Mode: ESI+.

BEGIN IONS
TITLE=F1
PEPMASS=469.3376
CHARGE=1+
70.0655 25 C4H8N+
81.0700 12 C6H9+
84.0809 16 C5H10N+
95.0855 18 C7H11+
105.0698 17 C8H9+
107.0855 15 C8H11+
119.0855 20 C9H11+
121.1010 14
133.1012 14
145.1010 18 C11H13+
147.1169 15 C11H15+
159.1168 15 C12H15+
173.1322 16 C13H17+
175.1481 23 C13H19+
228.0476 30
274.0529 12
301.1539 100
325.1000 25
END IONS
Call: Tentative composition C24H45N4O5+. Another ion of the same compound would help confirm this. It comes off at 3.6 min.

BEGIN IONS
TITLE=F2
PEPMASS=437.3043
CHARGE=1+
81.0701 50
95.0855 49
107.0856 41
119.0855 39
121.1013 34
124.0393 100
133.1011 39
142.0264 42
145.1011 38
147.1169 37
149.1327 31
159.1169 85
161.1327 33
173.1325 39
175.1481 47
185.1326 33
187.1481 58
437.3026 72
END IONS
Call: Fragments with one fitting formula: 173.1325 C13H17+, 161.1327 C12H17+, 159.1169 C12H15+, 149.1327 C11H17+, 147.1169 C11H15+, 145.1011 C11H13+, 119.0855 C9H11+, 107.0856 C8H11+, 95.0855 C7H11+, 81.0701 C6H9+. It comes off at 3.5 min.

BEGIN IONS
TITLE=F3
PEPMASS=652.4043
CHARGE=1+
95.0855 40 C7H11+
119.0855 22 C9H11+
159.1168 56 C12H15+
163.1481 36 C12H19+
173.1324 28 C13H17+
175.1482 49 C13H19+
187.1480 45 C14H19+
193.1586 20 C13H21O+
201.1635 27 C15H21+
261.1481 23 C16H21O3+
275.1635 26 C17H23O3+
289.1788 23 C18H25O3+
409.3112 34 C28H41O2+
425.3046 29 C28H41O3+
437.3045 100
438.3079 37
455.3152 81 C29H43O4+
456.3186 28
END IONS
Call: Ion formula C35H58NO10+; adduct and structure open. It comes off at 3.5 min.

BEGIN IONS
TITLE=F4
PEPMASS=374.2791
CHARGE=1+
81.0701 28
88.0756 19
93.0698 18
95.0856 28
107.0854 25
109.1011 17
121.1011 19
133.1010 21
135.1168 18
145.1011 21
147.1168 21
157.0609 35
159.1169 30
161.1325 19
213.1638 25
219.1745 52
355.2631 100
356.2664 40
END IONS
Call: Fragments with one fitting formula: 161.1325 C12H17+, 159.1169 C12H15+, 147.1168 C11H15+, 145.1011 C11H13+, 135.1168 C10H15+, 109.1011 C8H13+, 107.0854 C8H11+, 95.0856 C7H11+, 93.0698 C7H9+, 88.0756 C4H10NO+, 81.0701 C6H9+. It comes off at 3.5 min.

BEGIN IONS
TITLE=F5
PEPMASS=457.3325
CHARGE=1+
95.0855 93 C7H11+
107.0855 59 C8H11+
119.0855 64 C9H11+
133.1011 58
147.1167 57 C11H15+
159.1167 53 C12H15+
161.1324 60 C12H17+
163.1481 47 C12H19+
173.1324 61 C13H17+
175.1480 66 C13H19+
187.1480 100 C14H19+
189.1637 62 C14H21+
201.1636 56 C15H21+
227.1795 63 C17H23+
228.0477 86
233.1534 60 C15H21O2+
315.0788 70
439.3202 56 C29H43O3+ loss of H2O
END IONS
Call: Tentative composition C29H45O4+. This scan alone may not settle the call. It comes off at 3.6 min.
Chance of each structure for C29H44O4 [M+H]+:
  30-Norhederagenin, C=C1CCC2(C(=O)O)CCC3(C)C(=CCC4C5(C)CCC(O)C(C)(CO)C5CCC43C)C2C1: 0.11
  CC1=C2C3=CCC4C5(C)CC(O)C(O)C(C)C5CCC4(C)C3(C)CCC2(C(=O)O)CCC1C: 0.04
  not listed: 0.85

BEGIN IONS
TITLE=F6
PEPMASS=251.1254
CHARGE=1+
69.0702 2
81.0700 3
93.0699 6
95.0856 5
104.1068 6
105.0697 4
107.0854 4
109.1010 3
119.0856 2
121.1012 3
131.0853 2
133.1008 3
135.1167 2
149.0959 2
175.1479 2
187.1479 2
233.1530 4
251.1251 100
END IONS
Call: Fragments with one fitting formula: 135.1167 C10H15+, 109.1010 C8H13+, 107.0854 C8H11+, 104.1068 C5H14NO+, 95.0856 C7H11+, 93.0699 C7H9+, 81.0700 C6H9+, 69.0702 C5H9+. It comes off at 3.5 min.

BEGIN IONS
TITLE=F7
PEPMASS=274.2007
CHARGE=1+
69.0702 17 C5H9+
81.0700 20 C6H9+
93.0701 18 C7H9+
95.0488 16 C6H7O+
95.0856 17 C7H11+
105.0697 23 C8H9+
107.0489 31 C7H7O+
107.0855 19 C8H11+
119.0856 15 C9H11+
123.0440 100 C7H7O2+
133.1014 22
147.1165 21 C11H15+
151.0390 28
179.0339 40
189.0546 54
227.0706 16
255.0653 27
257.1524 17
END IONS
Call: Tentative composition C14H28NO4+. This scan alone may not settle the call. It comes off at 3.5 min.

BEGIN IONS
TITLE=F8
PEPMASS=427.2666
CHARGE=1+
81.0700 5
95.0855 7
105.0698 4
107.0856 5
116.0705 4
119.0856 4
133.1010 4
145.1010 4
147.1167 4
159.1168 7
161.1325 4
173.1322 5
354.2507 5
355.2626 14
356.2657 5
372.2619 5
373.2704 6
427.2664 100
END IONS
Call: Fragments with one fitting formula: 173.1322 C13H17+, 161.1325 C12H17+, 159.1168 C12H15+, 147.1167 C11H15+, 145.1010 C11H13+, 119.0856 C9H11+, 116.0705 C5H10NO2+, 107.0856 C8H11+, 105.0698 C8H9+, 95.0855 C7H11+, 81.0700 C6H9+. It comes off at 3.6 min.

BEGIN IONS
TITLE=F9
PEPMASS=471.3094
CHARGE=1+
81.0700 23 C6H9+
95.0855 30 C7H11+
105.0699 23 C8H9+
107.0855 24 C8H11+
119.0855 38 C9H11+
121.1012 24
131.0855 22 C10H11+
133.1011 35
145.1011 38 C11H13+
147.1168 21 C11H15+
157.1013 28 C12H13+
159.1169 44 C12H15+
161.1325 100 C12H17+
171.1167 23 C13H15+
173.1325 42 C13H17+
175.1480 19 C13H19+
185.1325 18 C14H17+
187.1481 26 C14H19+
END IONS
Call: C29H43O5+; most likely C29H42O5 as [M+H]+. No structure assigned. It comes off at 3.6 min.

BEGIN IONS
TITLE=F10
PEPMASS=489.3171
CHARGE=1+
81.0700 40 C6H9+
95.0855 62 C7H11+
105.0699 47 C8H9+
107.0855 46 C8H11+
119.0856 61 C9H11+
121.1011 40
131.0854 44 C10H11+
133.1011 57
145.1011 61 C11H13+
147.1168 46 C11H15+
157.1012 43 C12H13+
159.1169 78 C12H15+
161.1326 100 C12H17+
171.1166 37 C13H15+
173.1325 94 C13H17+
175.1482 61 C13H19+
185.1323 35 C14H17+
187.1482 48 C14H19+
END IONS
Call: C29H45O6+; most likely C29H44O6 as [M+H]+. No structure assigned. Class: Prenol lipids. It comes off at 3.6 min.
Chance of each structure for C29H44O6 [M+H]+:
  CC1(C)CCC2(C(=O)O)CCC3=C(CCC4C3(C)CCC3C4(C)CC(O)C(O)C3(C)C(=O)O)C2C1: 0.29
  not listed: 0.71

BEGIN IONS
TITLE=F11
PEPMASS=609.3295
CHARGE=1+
124.0757 11 C7H10NO+
180.1019 100 C10H14NO2+
181.1053 13
303.1696 38 C17H23N2O3+
304.1726 10
END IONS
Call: Tentative composition C33H45N4O7+. Class: Tetrapyrroles and derivatives. It comes off at 3.6 min.

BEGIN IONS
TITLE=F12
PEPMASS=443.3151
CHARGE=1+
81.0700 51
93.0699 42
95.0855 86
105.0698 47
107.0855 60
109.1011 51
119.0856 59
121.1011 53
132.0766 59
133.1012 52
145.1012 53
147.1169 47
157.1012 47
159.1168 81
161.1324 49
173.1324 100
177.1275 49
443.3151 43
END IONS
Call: Fragments with one fitting formula: 173.1324 C13H17+, 161.1324 C12H17+, 159.1168 C12H15+, 157.1012 C12H13+, 147.1169 C11H15+, 145.1012 C11H13+, 119.0856 C9H11+, 109.1011 C8H13+, 107.0855 C8H11+, 105.0698 C8H9+, 95.0855 C7H11+, 93.0699 C7H9+, 81.0700 C6H9+. It comes off at 3.6 min.

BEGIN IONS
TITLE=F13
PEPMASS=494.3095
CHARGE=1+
67.0546 25 C5H7+
81.0700 32 C6H9+
95.0856 23 C7H11+
109.1011 25 C8H13+
136.0757 28 C8H10NO+
151.1118 27 C10H15O+
165.0548 23 C9H9O3+
180.1017 30 C10H14NO2+
182.0812 32 C9H12NO3+
245.1534 36 C16H21O2+
258.1849 27 C17H24NO+
277.2163 23 C18H29O2+
287.1640 45 C18H23O3+
304.1901 31 C18H26NO3+
312.1948 100 C17H28O5+•
313.1797 25
330.2062 46 C20H28NO3+
376.2124 44 C21H30NO5+
END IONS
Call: C27H44NO7+; most likely C27H43NO7 as [M+H]+. No structure assigned. It comes off at 3.6 min.

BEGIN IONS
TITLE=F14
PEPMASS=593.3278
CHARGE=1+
70.0655 6 C4H8N+
84.0808 13 C5H10N+
86.0965 12 C5H12N+
95.0853 12 C7H11+
107.0857 7 C8H11+
109.1017 5 C8H13+
116.0706 5 C5H10NO2+
121.1015 7
124.0429 14
126.0219 17
177.0543 13 C10H9O3+
180.1022 18 C10H14NO2+
337.2529 10 C24H33O+
343.1658 49 C19H23N2O4+
344.1721 100 C19H24N2O4+•
345.1748 24
468.2450 6
593.3298 75 precursor
END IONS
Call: Tentative composition C33H45N4O6+. This scan alone may not settle the call. It comes off at 3.5 min.
Chance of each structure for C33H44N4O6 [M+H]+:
  Urobilinogen, CCC1=C(C)C(Cc2[nH]c(Cc3[nH]c(CC4NC(=O)C(C)=C4CC)c(C)c3CCC(=O)O)c(CCC(=O)O)c2C)NC1=O: 0.32
  CCC=C(C)C(Cc1[nH]c(C=C2N=C(CC3NC(=O)C(C)=C3CC)C(C)=C2CCC(=O)O)c(CCC(=O)O)c1C)NC=O: 0.06
  not listed: 0.62

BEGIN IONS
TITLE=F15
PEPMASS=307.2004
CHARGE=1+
83.0857 5 C6H11+
122.0964 35 C8H12N+
126.0913 7 C7H12NO+
164.1071 11 C10H14NO+
182.1176 100 C10H16NO2+
183.1210 12
247.1804 18 C15H23N2O+ loss of C2H4O2
248.1839 3
307.2013 10 precursor
END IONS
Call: Tentative composition C17H27N2O3+. It comes off at 3.5 min.

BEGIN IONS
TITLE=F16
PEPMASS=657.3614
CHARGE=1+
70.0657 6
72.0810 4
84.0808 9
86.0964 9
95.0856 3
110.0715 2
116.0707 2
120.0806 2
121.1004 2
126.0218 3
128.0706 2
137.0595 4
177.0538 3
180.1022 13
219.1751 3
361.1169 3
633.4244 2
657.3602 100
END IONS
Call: Fragments with one fitting formula: 120.0806 C8H10N+, 116.0707 C5H10NO2+, 95.0856 C7H11+, 86.0964 C5H12N+, 84.0808 C5H10N+, 72.0810 C4H10N+, 70.0657 C4H8N+. It comes off at 3.5 min.

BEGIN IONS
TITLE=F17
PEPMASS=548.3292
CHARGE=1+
81.0701 17 C6H9+
95.0855 13 C7H11+
107.0853 12 C8H11+
109.1011 24 C8H13+
119.0855 11 C9H11+
133.1012 11
159.1168 16 C12H15+
161.1327 10 C12H17+
229.1585 15 C16H21O+
243.1740 13 C17H23O+
269.1894 11 C19H25O+
299.1747 100 C15H25NO5+•
300.1787 31
379.2995 19
397.3102 80
398.3137 25
415.3209 84 C24H47O3S+
416.3246 27
END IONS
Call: Tentative composition C27H50NO8S+. This scan alone may not settle the call. It comes off at 3.6 min.

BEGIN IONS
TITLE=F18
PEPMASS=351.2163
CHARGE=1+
81.0701 18 C6H9+
93.0698 16 C7H9+
95.0855 22 C7H11+
107.0855 14 C8H11+
109.0647 16 C7H9O+
109.1012 14 C8H13+
121.1011 16
122.0964 17
164.1069 13
182.1174 92
247.1803 17
269.1891 16 C19H25O+ loss of CH6O4
287.2006 15 C19H27O2+ loss of CH2O2 + H2O
303.1946 26 C19H27O3+ loss of CH4O2
307.1990 41
315.1954 16 C20H27O3+ loss of 2 H2O
333.2041 32 C20H29O4+ loss of H2O
351.2138 100 precursor
END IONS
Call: C20H31O5+; most likely C20H30O5 as [M+H]+. No structure assigned. It comes off at 3.5 min.

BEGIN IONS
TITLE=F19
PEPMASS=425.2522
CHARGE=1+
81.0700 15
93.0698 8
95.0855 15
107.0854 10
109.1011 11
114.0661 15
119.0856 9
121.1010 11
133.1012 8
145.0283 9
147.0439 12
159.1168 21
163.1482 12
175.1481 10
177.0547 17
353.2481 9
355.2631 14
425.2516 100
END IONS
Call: Fragments with one fitting formula: 163.1482 C12H19+, 159.1168 C12H15+, 119.0856 C9H11+, 109.1011 C8H13+, 107.0854 C8H11+, 95.0855 C7H11+, 93.0698 C7H9+, 81.0700 C6H9+. It comes off at 3.5 min.

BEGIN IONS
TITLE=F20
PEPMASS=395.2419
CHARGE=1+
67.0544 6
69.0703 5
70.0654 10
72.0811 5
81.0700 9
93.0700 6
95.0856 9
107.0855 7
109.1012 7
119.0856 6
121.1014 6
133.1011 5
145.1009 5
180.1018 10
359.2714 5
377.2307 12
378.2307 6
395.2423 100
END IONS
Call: Losses from the precursor: H2O to 377.2307. Fragments with one fitting formula: 145.1009 C11H13+, 119.0856 C9H11+, 109.1012 C8H13+, 107.0855 C8H11+, 95.0856 C7H11+, 93.0700 C7H9+, 81.0700 C6H9+, 72.0811 C4H10N+, 70.0654 C4H8N+, 69.0703 C5H9+, 67.0544 C5H7+. Formula candidates: C23H31N4O2+ (87% of fragment height). It comes off at 3.6 min.

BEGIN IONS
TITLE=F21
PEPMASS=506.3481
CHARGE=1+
95.0855 29 C7H11+
107.0855 26 C8H11+
119.0855 35 C9H11+
133.1011 38
145.1011 35 C11H13+
147.1167 26 C11H15+
157.1012 24 C12H13+
159.1168 52 C12H15+
161.1325 100 C12H17+
173.1324 57 C13H17+
175.1480 24 C13H19+
187.1479 36 C14H19+
189.1273 29 C13H17O+
229.1585 26 C16H21O+
354.2509 31
372.2615 72
425.3069 34 C28H41O3+ loss of CH7NO3
453.2996 41 C29H41O4+ loss of 2 H2O + NH3
END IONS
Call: C29H48NO6+; most likely C29H44O6 as [M+NH4]+. No structure assigned. This scan alone may not settle the call. It comes off at 3.6 min.

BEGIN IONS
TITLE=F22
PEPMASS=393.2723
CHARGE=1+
67.0546 15 C5H7+
70.0654 100 C4H8N+
79.0544 14 C6H7+
81.0699 18 C6H9+
87.0917 43 C4H11N2+
88.0757 15 C4H10NO+
93.0700 22 C7H9+
95.0855 18 C7H11+
107.0856 21 C8H11+
109.1012 13 C8H13+
121.1012 21
125.0963 13 C8H13O+
189.1125 12 C9H17O4+
328.2275 14 C21H30NO2+ loss of CH7NO2
357.2526 30 C22H33N2O2+ loss of 2 H2O
375.2143 14
375.2643 44 C22H35N2O3+ loss of H2O
393.2755 29 precursor
END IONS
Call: C22H37N2O4+; most likely C22H36N2O4 as [M+H]+. No structure assigned. It comes off at 3.6 min.

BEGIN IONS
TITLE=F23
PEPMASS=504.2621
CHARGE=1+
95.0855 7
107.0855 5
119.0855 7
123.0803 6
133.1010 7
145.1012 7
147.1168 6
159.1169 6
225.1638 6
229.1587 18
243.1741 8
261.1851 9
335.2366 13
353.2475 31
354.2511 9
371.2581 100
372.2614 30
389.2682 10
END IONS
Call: Ion formula C24H42NO8S+; adduct and structure open. It comes off at 3.5 min.

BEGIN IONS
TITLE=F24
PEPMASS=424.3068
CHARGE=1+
81.0700 5 C6H9+
95.0855 7 C7H11+
107.0855 6 C8H11+
109.1011 5 C8H13+
121.1012 4
133.1011 5
145.1011 6 C11H13+
147.1167 5 C11H15+
157.1010 5 C12H13+
159.1169 8 C12H15+
173.1323 4 C13H17+
211.1481 4 C16H19+
335.2369 15 C24H31O+ loss of H11NO4
353.2474 48 C24H33O2+ loss of H9NO3
354.2507 8
371.2581 100 C24H35O3+ loss of 2 H2O + NH3
372.2614 24
389.2682 7 C24H37O4+ loss of H2O + NH3
END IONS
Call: Ion formula C24H42NO5+; adduct and structure open. Class: Steroids and steroid derivatives. This scan alone may not settle the call. It comes off at 3.6 min.

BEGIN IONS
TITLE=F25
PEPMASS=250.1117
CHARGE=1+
69.0702 14 C5H9+
134.0460 3
182.0494 100 C6H8N5S+ loss of C5H8
183.0527 7
194.0493 17 C7H8N5S+ loss of C4H8
203.1430 8
250.1118 51 precursor
END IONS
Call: Tentatively N-(3-methylbut-2-enyl)-2-methylsulfanyl-7H-purin-6-amine, CSc1nc(NCC=C(C)C)c2[nH]cnc2n1 (C11H15N5S, [M+H]+). It comes off at 3.6 min.
Chance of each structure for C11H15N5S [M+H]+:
  N-(3-methylbut-2-enyl)-2-methylsulfanyl-7H-purin-6-amine, CSc1nc(NCC=C(C)C)c2[nH]cnc2n1: 0.60
  not listed: 0.40

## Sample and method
Source: Mus musculus
Acquired on: Q Exactive
Study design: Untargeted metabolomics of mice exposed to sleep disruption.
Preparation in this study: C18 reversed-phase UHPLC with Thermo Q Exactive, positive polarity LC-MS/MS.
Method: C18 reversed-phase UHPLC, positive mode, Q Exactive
Strain: C57BL/6N
Treatment: sleep disruption (group not specified)
Project: ONR MouseStudy
